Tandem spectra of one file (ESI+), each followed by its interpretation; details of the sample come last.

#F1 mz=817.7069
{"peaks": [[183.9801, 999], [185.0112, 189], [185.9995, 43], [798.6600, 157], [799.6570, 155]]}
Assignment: Tentative composition C47H96N2O6P+. What was isolated is the M+2 isotope of that ion. Observed at 24.5 min.

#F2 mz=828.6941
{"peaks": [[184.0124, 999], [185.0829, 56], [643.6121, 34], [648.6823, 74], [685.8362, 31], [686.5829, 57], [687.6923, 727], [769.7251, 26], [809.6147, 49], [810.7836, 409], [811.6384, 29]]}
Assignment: Tentative composition C48H94NO9+. This scan alone may not settle the call. Much of the strong signal is not assigned to this ion. Observed at 24.4 min.

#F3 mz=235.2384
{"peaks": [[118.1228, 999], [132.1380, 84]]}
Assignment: Tentative composition C12H31N2O2+. Observed at 25.0 min.
Fragment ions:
118.1228: C6H16NO+
132.1380: C7H18NO+

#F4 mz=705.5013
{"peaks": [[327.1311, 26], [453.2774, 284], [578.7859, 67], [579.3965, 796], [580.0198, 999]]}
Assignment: Tentative composition C45H70O4P+. This scan alone may not settle the call. Much of the strong signal is not assigned to this ion. Observed at 24.6 min.

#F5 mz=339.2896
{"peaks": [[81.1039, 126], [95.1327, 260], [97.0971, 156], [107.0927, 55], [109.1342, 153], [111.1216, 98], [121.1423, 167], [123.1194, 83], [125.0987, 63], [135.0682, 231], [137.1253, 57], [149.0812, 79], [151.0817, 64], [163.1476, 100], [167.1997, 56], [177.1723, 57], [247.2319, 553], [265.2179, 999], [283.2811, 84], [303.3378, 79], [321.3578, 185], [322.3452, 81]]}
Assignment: Tentative composition C21H39O3+. Much of the strong signal is not assigned to this ion. Observed at 24.6 min.

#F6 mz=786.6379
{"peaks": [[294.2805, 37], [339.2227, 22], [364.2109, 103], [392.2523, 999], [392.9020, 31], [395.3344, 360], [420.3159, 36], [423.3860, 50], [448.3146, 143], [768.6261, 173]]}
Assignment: Tentative composition C45H89NO7P+. This scan alone may not settle the call. Observed at 25.1 min.
Fragment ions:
423.3860: C27H51O3+
768.6261: C45H87NO6P+ (H2O lost)

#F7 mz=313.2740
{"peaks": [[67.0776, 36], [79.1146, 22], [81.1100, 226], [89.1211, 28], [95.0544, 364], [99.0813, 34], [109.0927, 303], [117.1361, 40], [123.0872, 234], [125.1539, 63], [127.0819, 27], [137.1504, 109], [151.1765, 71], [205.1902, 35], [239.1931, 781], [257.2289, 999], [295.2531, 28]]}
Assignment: The ion is C19H37O3+. This scan alone may not settle the call. Much of the strong signal is not assigned to this ion. Observed at 24.5 min.

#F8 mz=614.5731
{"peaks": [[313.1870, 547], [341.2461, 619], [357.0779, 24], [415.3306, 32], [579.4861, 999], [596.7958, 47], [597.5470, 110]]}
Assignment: Tentative composition C37H76NO5+. This scan alone may not settle the call. Much of the strong signal is not assigned to this ion. Observed at 24.5 min.

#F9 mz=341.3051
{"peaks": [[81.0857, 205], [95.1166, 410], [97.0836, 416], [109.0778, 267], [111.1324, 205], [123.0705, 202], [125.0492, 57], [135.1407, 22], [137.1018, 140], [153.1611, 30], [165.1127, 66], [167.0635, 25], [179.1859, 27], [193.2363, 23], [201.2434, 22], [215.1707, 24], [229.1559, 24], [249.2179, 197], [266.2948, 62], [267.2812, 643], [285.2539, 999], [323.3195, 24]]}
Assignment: Tentative composition C21H41O3+. This scan alone may not settle the call. Much of the strong signal is not assigned to this ion. Observed at 24.5 min.

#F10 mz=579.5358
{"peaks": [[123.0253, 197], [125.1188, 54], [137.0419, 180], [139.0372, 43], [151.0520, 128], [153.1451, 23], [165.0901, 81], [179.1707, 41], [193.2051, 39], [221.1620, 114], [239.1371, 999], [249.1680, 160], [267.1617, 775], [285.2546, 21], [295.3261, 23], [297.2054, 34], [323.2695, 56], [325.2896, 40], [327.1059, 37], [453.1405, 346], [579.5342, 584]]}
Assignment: The ion is C37H71O4+. This scan alone may not settle the call. Much of the strong signal is not assigned to this ion. Observed at 24.5 min.

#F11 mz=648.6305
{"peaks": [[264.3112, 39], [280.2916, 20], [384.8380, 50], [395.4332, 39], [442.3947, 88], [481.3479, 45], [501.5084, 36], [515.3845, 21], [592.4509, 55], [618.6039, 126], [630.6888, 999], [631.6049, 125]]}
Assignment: Tentative composition C42H82NO3+. Much of the strong signal is not assigned to this ion. Observed at 25.0 min.

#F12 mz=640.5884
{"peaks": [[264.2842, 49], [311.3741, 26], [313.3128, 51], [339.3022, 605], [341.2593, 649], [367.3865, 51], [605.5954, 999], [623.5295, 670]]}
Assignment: The ion is C39H78NO5+. This scan alone may not settle the call. Much of the strong signal is not assigned to this ion. Observed at 24.6 min.

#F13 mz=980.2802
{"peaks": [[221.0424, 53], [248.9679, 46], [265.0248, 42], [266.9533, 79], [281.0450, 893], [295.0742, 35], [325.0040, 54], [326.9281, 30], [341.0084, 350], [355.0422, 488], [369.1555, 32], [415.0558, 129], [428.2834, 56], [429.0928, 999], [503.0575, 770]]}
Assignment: Likely siloxane background ion. This scan alone may not settle the call. Observed at 24.8 min.

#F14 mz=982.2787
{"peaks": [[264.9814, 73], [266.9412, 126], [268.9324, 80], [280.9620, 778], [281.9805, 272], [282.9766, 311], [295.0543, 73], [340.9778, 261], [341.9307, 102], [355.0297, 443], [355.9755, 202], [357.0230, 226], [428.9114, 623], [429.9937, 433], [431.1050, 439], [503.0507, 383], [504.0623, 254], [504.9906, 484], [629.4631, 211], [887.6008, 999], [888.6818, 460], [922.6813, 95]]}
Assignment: Likely siloxane background ion. This scan alone may not settle the call. Observed at 25.0 min.

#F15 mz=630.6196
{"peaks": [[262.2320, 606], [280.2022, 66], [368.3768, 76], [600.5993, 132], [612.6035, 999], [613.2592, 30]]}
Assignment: Tentative composition C42H80NO2+. This scan alone may not settle the call. Observed at 25.1 min.

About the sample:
Organism or sample type: Homo sapiens
Mass spectrometer: LTQ Orbitrap Velos
Run details: strain: HEK293T-ACE2; treatment: mock infection; material: cells
Dataset: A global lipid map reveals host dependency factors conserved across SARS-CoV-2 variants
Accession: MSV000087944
